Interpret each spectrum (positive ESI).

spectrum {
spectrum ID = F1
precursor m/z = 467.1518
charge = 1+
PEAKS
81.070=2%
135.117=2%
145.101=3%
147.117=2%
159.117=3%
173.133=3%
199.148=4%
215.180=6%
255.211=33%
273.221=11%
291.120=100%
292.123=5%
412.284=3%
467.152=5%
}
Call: Ion C20H28NaO11+, likely [M+Na]+ of C20H28O11; structure open. This scan alone may not settle the call. RT = 233 s.
Structure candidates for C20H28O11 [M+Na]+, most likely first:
  CC12CCC(C(=O)OC3OC(C(=O)O)C(O)C(O)C3O)C(CCC(=O)O)C1CCC2=O, p=0.13
  not listed, p=0.87
Peaks:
  m/z 199.148 C15H19+
  m/z 215.180 C16H23+
  m/z 291.120 C14H20NaO5+
  m/z 467.152 precursor

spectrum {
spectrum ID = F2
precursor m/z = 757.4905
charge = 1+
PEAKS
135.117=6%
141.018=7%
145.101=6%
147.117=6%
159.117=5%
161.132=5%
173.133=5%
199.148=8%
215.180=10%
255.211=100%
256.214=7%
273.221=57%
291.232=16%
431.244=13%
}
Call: Ranked ion formulas (unconfirmed): C44H69O10+ 0.19. By mass alone: 161.132 C12H17+, 147.117 C11H15+, 145.101 C11H13+, 135.117 C10H15+. RT = 236 s

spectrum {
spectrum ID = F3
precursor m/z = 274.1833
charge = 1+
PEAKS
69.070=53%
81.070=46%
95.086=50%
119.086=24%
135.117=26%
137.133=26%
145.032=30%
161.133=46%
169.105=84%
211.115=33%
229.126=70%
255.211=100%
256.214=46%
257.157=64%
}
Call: The ion is C14H28NO2S+. RT = 234 s.
Peaks:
  m/z 69.070 C5H9+
  m/z 81.070 C6H9+
  m/z 95.086 C7H11+
  m/z 119.086 C9H11+
  m/z 135.117 C10H15+
  m/z 137.133 C10H17+
  m/z 145.032 C6H9O2S+
  m/z 161.133 C12H17+
  m/z 169.105 C10H17S+
  m/z 211.115 C12H19OS+
  m/z 229.126 C12H21O2S+
  m/z 257.157 C14H25O2S+

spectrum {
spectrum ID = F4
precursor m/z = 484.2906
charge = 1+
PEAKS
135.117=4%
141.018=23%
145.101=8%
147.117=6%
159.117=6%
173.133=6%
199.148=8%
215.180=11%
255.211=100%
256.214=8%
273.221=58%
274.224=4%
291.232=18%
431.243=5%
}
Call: [M+NH4]+ of C25H38O8; probably Androsterone glucuronide, CC12CCC3C(CCC4CC(OC5OC(C(=O)O)C(O)C(O)C5O)CCC43C)C1CCC2=O or a near isomer. Class: Steroids and steroid derivatives. RT = 234 s.
Structure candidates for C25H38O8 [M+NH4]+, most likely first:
  Androsterone glucuronide, CC12CCC3C(CCC4CC(OC5OC(C(=O)O)C(O)C(O)C5O)CCC43C)C1CCC2=O, p=0.75
  5alpha-dihydrotestosterone 17-O-(beta-glucuronate), CC12CCC(=O)CC1CCC1C2CCC2(C)C(OC3OC(C(=O)O)C(O)C(O)C3O)CCC12, p=0.05
  not listed, p=0.20
Peaks:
  m/z 135.117 C10H15+
  m/z 141.018 C6H5O4+
  m/z 145.101 C11H13+
  m/z 147.117 C11H15+
  m/z 159.117 C12H15+
  m/z 173.133 C13H17+
  m/z 199.148 C15H19+
  m/z 215.180 C16H23+
  m/z 255.211 C19H27+
  m/z 273.221 C19H29O+
  m/z 291.232 C19H31O2+
  m/z 431.243 C25H35O6+

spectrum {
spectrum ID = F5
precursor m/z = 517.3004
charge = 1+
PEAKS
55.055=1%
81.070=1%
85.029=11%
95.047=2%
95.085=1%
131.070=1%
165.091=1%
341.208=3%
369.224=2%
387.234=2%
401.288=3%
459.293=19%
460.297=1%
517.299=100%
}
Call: By mass alone: 131.070 C6H11O3+, 95.085 C7H11+, 85.029 C4H5O2+, 81.070 C6H9+, 55.055 C4H7+. RT = 239 s

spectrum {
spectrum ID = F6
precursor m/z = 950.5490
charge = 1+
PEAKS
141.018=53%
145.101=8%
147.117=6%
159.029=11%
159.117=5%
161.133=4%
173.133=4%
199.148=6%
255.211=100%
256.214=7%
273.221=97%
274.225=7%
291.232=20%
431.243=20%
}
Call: Tentatively Androsterone glucuronide, CC12CCC3C(CCC4CC(OC5OC(C(=O)O)C(O)C(O)C5O)CCC43C)C1CCC2=O or a related isomer (C25H38O8, [2M+NH4]+). Class: Steroids and steroid derivatives. Another ion of the same compound would help confirm this. RT = 238 s.
Peaks:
  m/z 141.018 C6H5O4+
  m/z 145.101 C11H13+
  m/z 147.117 C11H15+
  m/z 159.029 C6H7O5+
  m/z 159.117 C12H15+
  m/z 161.133 C12H17+
  m/z 199.148 C15H19+
  m/z 255.211 C19H27+
  m/z 273.221 C19H29O+
  m/z 291.232 C19H31O2+
  m/z 431.243 C25H35O6+

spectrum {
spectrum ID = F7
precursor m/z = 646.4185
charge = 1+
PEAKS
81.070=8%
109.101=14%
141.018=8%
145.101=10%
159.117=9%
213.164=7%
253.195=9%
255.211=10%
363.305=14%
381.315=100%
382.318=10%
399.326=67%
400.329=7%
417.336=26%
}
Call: Ion C33H60NO11+, likely [M+NH4]+ of C33H56O11; structure open. RT = 238 s

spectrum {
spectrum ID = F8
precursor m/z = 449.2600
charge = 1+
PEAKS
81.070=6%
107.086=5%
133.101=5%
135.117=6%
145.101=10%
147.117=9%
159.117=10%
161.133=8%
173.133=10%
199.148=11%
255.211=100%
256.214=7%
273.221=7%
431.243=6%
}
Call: By mass alone: 173.133 C13H17+, 161.133 C12H17+, 159.117 C12H15+, 147.117 C11H15+, 145.101 C11H13+, 135.117 C10H15+, 81.070 C6H9+. RT = 236 s

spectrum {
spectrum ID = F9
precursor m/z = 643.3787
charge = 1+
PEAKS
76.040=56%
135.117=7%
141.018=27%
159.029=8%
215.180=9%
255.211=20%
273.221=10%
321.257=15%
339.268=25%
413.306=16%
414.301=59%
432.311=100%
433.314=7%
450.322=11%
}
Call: Tentatively Glycochenodeoxycholic acid 3-glucuronide, CC(CCC(=O)NCC(=O)O)C1CCC2C3C(O)CC4CC(OC5OC(C(=O)O)C(O)C(O)C5O)CCC4(C)C3CCC12C or a related isomer (C32H51NO11, [M+NH4]+). Class: Steroids and steroid derivatives. RT = 234 s.
Structure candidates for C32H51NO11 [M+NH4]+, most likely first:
  Glycochenodeoxycholic acid 3-glucuronide, CC(CCC(=O)NCC(=O)O)C1CCC2C3C(O)CC4CC(OC5OC(C(=O)O)C(O)C(O)C5O)CCC4(C)C3CCC12C, p=0.33
  not listed, p=0.67
Peaks:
  m/z 76.040 C2H6NO2+
  m/z 135.117 C10H15+
  m/z 141.018 C6H5O4+
  m/z 159.029 C6H7O5+
  m/z 215.180 C16H23+
  m/z 255.211 C19H27+
  m/z 273.221 C19H29O+
  m/z 321.257 C24H33+
  m/z 339.268 C24H35O+
  m/z 413.306 C27H41O3+
  m/z 414.301 C26H40NO3+
  m/z 432.311 C26H42NO4+
  m/z 450.322 C26H44NO5+

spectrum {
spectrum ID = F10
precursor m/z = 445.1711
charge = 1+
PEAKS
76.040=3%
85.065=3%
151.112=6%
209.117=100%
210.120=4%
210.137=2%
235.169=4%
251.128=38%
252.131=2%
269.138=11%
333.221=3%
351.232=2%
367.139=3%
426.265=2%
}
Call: Ion C20H29O11+, likely [M+H]+ of C20H28O11; structure open. RT = 233 s.
Structure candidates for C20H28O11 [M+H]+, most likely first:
  CCCCCc1oc(CCC(=O)OC2OC(C(=O)O)C(O)C(O)C2O)c(C(=O)O)c1C (in silico), p=0.11
  not listed, p=0.89
Peaks:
  m/z 151.112 C10H15O+
  m/z 209.117 C12H17O3+
  m/z 251.128 C14H19O4+
  m/z 269.138 C14H21O5+

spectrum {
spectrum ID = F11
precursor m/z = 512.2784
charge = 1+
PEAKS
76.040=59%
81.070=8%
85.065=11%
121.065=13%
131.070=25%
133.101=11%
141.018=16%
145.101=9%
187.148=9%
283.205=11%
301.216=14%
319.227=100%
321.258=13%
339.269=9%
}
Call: Ranked ion formulas (unconfirmed): C33H38NO4+ 0.46; C25H42N3O6S+ 0.14. By mass alone: 145.101 C11H13+, 133.101 C10H13+, 131.070 C6H11O3+, 121.065 C8H9O+, 85.065 C5H9O+, 81.070 C6H9+, 76.040 C2H6NO2+. RT = 237 s

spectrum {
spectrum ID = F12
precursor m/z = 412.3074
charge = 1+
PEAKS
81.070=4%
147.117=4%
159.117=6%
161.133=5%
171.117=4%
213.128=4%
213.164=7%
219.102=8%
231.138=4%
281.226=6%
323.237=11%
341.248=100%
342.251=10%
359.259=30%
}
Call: [M+NH4]+ of C23H38O5; best candidate, uncertain: Norcholic acid, CC(CC(=O)O)C1CCC2C3C(O)CC4CC(O)CCC4(C)C3CC(O)C12C. Class: Steroids and steroid derivatives. RT = 237 s.
Structure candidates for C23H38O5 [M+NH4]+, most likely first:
  Norcholic acid, CC(CC(=O)O)C1CCC2C3C(O)CC4CC(O)CCC4(C)C3CC(O)C12C, p=0.53
  CC(CCC(=O)O)C1CCC2C1C(O)CC1C2C(O)CC2CC(O)CCC21C, p=0.08
  CC(CCC(=O)O)C1CCC2C3C(O)CC4CC(O)CCC4C3CC(O)C12C, p=0.05
  Noravicholic acid, CC(CC(=O)O)C1C(O)CC2C3C(O)CC4CC(O)CCC4(C)C3CCC21C, p=0.04
  CC(CCC(=O)O)C1C(O)CC2C1CCC1C2C(O)CC2CC(O)CCC21C, p=0.04
  not listed, p=0.26
Peaks:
  m/z 159.117 C12H15+
  m/z 161.133 C12H17+
  m/z 213.128 C15H17O+
  m/z 213.164 C16H21+
  m/z 219.102 C13H15O3+
  m/z 281.226 C21H29+
  m/z 323.237 C23H31O+
  m/z 341.248 C23H33O2+
  m/z 359.259 C23H35O3+

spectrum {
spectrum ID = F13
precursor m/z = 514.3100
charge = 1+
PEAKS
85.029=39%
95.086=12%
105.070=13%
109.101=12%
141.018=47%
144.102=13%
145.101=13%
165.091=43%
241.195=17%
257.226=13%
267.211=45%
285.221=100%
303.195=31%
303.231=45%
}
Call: By mass alone: 145.101 C11H13+, 144.102 C7H14NO2+, 109.101 C8H13+, 105.070 C8H9+, 95.086 C7H11+, 85.029 C4H5O2+. RT = 229 s

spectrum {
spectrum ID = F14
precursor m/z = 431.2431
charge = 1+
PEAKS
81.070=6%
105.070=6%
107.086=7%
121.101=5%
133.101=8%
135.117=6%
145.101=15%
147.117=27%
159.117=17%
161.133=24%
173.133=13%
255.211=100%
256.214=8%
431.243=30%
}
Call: [M+H-2H2O]+ of C25H38O8; probably Androsterone glucuronide, CC12CCC3C(CCC4CC(OC5OC(C(=O)O)C(O)C(O)C5O)CCC43C)C1CCC2=O or a near isomer. Class: Steroids and steroid derivatives. RT = 235 s.
Structure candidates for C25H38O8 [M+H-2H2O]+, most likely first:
  Androsterone glucuronide, CC12CCC3C(CCC4CC(OC5OC(C(=O)O)C(O)C(O)C5O)CCC43C)C1CCC2=O, p=0.82
  5alpha-dihydrotestosterone 17-O-(beta-glucuronate), CC12CCC(=O)CC1CCC1C2CCC2(C)C(OC3OC(C(=O)O)C(O)C(O)C3O)CCC12, p=0.06
  not listed, p=0.12
Peaks:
  m/z 81.070 C6H9+
  m/z 105.070 C8H9+
  m/z 107.086 C8H11+
  m/z 121.101 C9H13+
  m/z 133.101 C10H13+
  m/z 135.117 C10H15+
  m/z 145.101 C11H13+
  m/z 147.117 C11H15+
  m/z 159.117 C12H15+
  m/z 161.133 C12H17+
  m/z 173.133 C13H17+
  m/z 255.211 C19H27+
  m/z 431.243 precursor

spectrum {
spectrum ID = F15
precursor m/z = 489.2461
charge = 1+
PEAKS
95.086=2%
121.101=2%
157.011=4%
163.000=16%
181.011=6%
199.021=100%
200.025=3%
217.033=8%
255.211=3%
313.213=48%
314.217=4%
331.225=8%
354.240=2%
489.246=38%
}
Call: [M+Na]+ of C25H38O8; probably Androsterone glucuronide, CC12CCC3C(CCC4CC(OC5OC(C(=O)O)C(O)C(O)C5O)CCC43C)C1CCC2=O or a near isomer. Class: Steroids and steroid derivatives. RT = 235 s.
Structure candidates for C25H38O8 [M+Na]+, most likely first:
  Androsterone glucuronide, CC12CCC3C(CCC4CC(OC5OC(C(=O)O)C(O)C(O)C5O)CCC43C)C1CCC2=O, p=0.90
  5alpha-dihydrotestosterone 17-O-(beta-glucuronate), CC12CCC(=O)CC1CCC1C2CCC2(C)C(OC3OC(C(=O)O)C(O)C(O)C3O)CCC12, p=0.05
  not listed, p=0.05
Peaks:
  m/z 157.011 C4H6NaO5+
  m/z 163.000 C6H4NaO4+
  m/z 181.011 C6H6NaO5+
  m/z 199.021 C6H8NaO6+
  m/z 217.033 C6H10NaO7+
  m/z 313.213 C19H30NaO2+
  m/z 331.225 C19H32NaO3+
  m/z 489.246 precursor

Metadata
Species: Homo sapiens
Acquired on: Q Exactive
Extract: methanol
Method: C18 positive ESI, Q Exactive
Clinical group: healthy
Material: urine
Data set: Amerindians UrbanizationGradient
